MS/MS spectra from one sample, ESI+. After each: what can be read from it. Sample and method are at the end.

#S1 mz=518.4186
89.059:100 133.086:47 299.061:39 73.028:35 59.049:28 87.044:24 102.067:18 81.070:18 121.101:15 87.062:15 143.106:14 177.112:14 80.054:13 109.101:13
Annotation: C32H56NO4+; most likely C32H52O4 as [M+NH4]+. No structure assigned. tR 22.6 min.

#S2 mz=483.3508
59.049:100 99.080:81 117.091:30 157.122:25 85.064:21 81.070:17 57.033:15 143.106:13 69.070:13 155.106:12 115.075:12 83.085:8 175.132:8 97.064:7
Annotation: [M+H]+ of C24H50O9; probably PPG (8), CC(O)COC(C)COC(C)COC(C)COC(C)COC(C)COC(C)COC(C)CO or a near isomer. tR 22.6 min.

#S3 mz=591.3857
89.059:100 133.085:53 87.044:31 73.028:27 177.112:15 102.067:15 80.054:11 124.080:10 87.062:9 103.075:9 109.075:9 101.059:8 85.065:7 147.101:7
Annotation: Small ions: 103.075 C5H11O2+, 101.059 C5H9O2+, 89.059 C4H9O2+, 87.044 C4H7O2+, 73.028 C3H5O2+. Candidate ion formulas, none certain: C34H55O8+ (77% of fragment height). tR 22.7 min.

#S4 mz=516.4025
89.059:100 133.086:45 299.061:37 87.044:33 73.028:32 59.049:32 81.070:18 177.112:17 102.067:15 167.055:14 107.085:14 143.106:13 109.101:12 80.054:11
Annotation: Best ion formula, uncertain: C32H54NO4+. tR 22.6 min.

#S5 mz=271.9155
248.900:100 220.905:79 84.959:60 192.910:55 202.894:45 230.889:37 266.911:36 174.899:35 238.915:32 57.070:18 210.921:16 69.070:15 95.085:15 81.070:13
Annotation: Small ions: 69.070 C5H9+, 57.070 C4H9+. tR 22.6 min.

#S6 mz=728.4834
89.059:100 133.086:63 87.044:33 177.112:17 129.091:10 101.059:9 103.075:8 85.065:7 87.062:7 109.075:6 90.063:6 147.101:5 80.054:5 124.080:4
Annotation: Small ions: 129.091 C7H13O2+, 103.075 C5H11O2+, 101.059 C5H9O2+, 89.059 C4H9O2+, 87.044 C4H7O2+. Candidate ion formulas, none certain: C39H71NO9P+ (76% of fragment height). Top candidate: [M+H]+ of C39H70NO9P. tR 22.6 min.

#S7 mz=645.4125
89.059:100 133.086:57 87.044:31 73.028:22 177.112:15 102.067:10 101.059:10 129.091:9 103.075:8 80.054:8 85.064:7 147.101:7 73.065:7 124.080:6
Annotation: Small ions: 129.091 C7H13O2+, 101.059 C5H9O2+, 89.059 C4H9O2+, 87.044 C4H7O2+, 73.028 C3H5O2+. tR 22.6 min.

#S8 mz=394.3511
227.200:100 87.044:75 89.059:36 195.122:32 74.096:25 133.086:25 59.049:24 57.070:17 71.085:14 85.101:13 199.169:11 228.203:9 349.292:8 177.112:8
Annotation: Best ion formula, uncertain: C21H48NO5+. tR 22.6 min.

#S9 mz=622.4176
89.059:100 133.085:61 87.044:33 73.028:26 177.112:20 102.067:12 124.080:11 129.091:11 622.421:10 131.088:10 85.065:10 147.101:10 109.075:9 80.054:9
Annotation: Small ions: 129.091 C7H13O2+, 89.059 C4H9O2+, 87.044 C4H7O2+, 85.065 C5H9O+, 73.028 C3H5O2+. tR 22.7 min.

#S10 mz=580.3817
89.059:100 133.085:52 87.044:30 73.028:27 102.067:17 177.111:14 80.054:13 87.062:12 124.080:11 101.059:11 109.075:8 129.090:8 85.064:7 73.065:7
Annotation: Small ions: 129.090 C7H13O2+, 101.059 C5H9O2+, 89.059 C4H9O2+, 87.044 C4H7O2+, 73.028 C3H5O2+. Candidate ion formulas, none certain: C32H54NO8+ (76% of fragment height). tR 22.7 min.

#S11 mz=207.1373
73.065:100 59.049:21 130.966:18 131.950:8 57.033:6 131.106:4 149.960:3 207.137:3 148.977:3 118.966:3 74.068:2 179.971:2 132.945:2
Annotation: Best ion formula, uncertain: C13H19O2+. tR 22.7 min.

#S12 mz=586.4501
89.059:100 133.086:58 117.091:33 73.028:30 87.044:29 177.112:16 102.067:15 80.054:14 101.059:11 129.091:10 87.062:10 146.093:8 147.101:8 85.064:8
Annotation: Best ion formula, uncertain: C29H64NO10+. tR 22.7 min.

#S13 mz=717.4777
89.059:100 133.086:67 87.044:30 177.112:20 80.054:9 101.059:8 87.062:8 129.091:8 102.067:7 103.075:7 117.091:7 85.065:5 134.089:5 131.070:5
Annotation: Small ions: 129.091 C7H13O2+, 103.075 C5H11O2+, 101.059 C5H9O2+, 89.059 C4H9O2+, 87.044 C4H7O2+. Candidate ion formulas, none certain: C38H69O12+ (78% of fragment height). tR 22.6 min.

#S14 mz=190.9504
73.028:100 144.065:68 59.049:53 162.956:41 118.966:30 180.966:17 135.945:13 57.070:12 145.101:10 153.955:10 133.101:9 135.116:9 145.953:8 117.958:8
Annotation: Losses from the precursor: CO to 162.956. tR 22.7 min.

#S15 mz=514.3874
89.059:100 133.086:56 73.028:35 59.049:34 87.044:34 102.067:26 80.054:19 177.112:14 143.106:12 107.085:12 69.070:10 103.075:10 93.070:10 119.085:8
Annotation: Small ions: 143.106 C8H15O2+, 89.059 C4H9O2+, 87.044 C4H7O2+, 73.028 C3H5O2+, 59.049 C3H7O+. tR 22.7 min.

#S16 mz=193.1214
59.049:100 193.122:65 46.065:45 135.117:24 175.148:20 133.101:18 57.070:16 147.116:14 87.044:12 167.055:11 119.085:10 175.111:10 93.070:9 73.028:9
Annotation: Losses from the precursor: CH2O2 to 147.116. C12H17O2+; most likely C12H16O2 as [M+H]+. No structure assigned. tR 22.7 min.

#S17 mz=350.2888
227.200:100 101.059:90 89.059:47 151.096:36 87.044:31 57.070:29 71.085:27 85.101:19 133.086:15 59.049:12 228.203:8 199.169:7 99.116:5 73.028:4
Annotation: C18H40NO5+; most likely C18H36O5 as [M+NH4]+. No structure assigned. tR 22.6 min.
Ranked candidates for C18H36O5 [M+NH4]+: 2-[2-(2-hydroxyethoxy)ethoxy]ethyl dodecanoate, CCCCCCCCCCCC(=O)OCCOCCOCCO, p=0.23; other, p=0.77

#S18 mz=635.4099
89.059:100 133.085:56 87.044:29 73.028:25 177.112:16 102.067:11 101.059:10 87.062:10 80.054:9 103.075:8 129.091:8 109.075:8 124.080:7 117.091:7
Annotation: Small ions: 103.075 C5H11O2+, 101.059 C5H9O2+, 89.059 C4H9O2+, 87.044 C4H7O2+, 73.028 C3H5O2+. Candidate ion formulas, none certain: C34H60NaO9+ (78% of fragment height); C31H59N2O11+ (78% of fragment height). tR 22.6 min.

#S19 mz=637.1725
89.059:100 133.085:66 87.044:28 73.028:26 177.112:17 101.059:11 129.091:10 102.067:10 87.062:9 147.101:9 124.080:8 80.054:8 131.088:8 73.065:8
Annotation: Small ions: 129.091 C7H13O2+, 101.059 C5H9O2+, 89.059 C4H9O2+, 87.044 C4H7O2+, 73.028 C3H5O2+. tR 22.7 min.

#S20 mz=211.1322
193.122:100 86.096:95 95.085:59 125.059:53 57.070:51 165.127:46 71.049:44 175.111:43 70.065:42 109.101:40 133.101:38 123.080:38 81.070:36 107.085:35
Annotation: Losses from the precursor: H2O to 193.122, 2 H2O to 175.111, CH2O2 to 165.127. Small ions: 165.127 C11H17O+, 125.059 C7H9O2+, 95.085 C7H11+, 86.096 C5H12N+, 57.070 C4H9+. tR 22.6 min.

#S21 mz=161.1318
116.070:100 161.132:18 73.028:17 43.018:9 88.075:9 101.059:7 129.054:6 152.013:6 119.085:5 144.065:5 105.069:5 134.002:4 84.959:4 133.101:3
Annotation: Best ion formula, uncertain: C12H17+. Possibly formed in the source. Much of the strong signal is not assigned to this ion. tR 22.6 min.

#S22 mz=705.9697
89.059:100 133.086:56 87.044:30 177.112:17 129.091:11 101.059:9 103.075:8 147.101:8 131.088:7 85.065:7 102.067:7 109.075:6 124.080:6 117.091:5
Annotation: Small ions: 129.091 C7H13O2+, 103.075 C5H11O2+, 101.059 C5H9O2+, 89.059 C4H9O2+, 87.044 C4H7O2+. tR 22.7 min.

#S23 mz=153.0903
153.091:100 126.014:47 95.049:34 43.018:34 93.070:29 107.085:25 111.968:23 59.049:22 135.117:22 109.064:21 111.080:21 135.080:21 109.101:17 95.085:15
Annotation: Losses from the precursor: H2O to 135.080, C2H2O to 111.080, CH2O2 to 107.085, C2H4O2 to 93.070. C9H13O2+; most likely C9H12O2 as [M+H]+. No structure assigned. tR 22.6 min.

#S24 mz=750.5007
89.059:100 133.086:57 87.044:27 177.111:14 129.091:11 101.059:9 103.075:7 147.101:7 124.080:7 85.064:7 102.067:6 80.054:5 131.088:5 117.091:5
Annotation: Small ions: 129.091 C7H13O2+, 103.075 C5H11O2+, 101.059 C5H9O2+, 89.059 C4H9O2+, 87.044 C4H7O2+. tR 22.7 min.

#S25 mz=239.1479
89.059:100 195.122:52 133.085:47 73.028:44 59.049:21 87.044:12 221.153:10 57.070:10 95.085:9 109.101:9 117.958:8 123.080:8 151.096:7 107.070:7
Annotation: [M+H]+ of C10H22O6; a weak lead is pentaethylene glycol, OCCOCCOCCOCCOCCO or something close to it. tR 22.6 min.
Ranked candidates for C10H22O6 [M+H]+: pentaethylene glycol, OCCOCCOCCOCCOCCO, p=0.42; other, p=0.58

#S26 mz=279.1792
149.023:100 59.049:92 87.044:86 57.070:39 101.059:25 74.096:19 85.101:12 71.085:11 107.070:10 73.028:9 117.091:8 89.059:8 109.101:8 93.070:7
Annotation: The ion is C13H27O6+. tR 22.7 min.

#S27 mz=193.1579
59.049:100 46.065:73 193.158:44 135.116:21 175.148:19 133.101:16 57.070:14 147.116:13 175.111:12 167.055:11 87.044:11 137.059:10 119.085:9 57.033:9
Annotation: Losses from the precursor: H2O to 175.148, C2H6O to 147.116. C13H21O+; most likely C13H20O as [M+H]+. No structure assigned. tR 22.7 min.

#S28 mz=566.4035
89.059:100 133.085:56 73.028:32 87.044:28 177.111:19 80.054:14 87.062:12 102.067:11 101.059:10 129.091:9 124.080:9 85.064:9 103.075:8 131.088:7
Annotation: Small ions: 129.091 C7H13O2+, 101.059 C5H9O2+, 89.059 C4H9O2+, 87.044 C4H7O2+, 73.028 C3H5O2+. Candidate ion formulas, none certain: C32H56NO7+ (77% of fragment height). tR 22.7 min.

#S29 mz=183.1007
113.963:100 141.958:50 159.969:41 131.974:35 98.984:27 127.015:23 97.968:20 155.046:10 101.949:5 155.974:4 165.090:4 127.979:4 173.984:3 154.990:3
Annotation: Best ion formula, uncertain: C10H15O3+. This spectrum alone may not be enough to confirm it. Much of the strong signal is not assigned to this ion. tR 22.7 min.

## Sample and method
Organism: Archangium primigenium
Mass spectrometer: Orbitrap Fusion
Method: Orbitrap Fusion
Dataset: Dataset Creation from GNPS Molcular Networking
